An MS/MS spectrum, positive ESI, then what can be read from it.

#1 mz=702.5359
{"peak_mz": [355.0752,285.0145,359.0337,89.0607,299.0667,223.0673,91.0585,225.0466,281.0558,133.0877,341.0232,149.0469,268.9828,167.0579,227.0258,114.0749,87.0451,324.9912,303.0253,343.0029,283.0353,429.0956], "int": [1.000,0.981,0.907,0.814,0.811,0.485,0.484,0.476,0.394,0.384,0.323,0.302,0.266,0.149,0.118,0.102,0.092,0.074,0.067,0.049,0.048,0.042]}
Likely siloxane background ion. Confidence 0.95. Observed at 16.8 min.

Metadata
Organism: Piper nigrum
Run details: method: Orbitrap ID-X, LC-MS/MS
Data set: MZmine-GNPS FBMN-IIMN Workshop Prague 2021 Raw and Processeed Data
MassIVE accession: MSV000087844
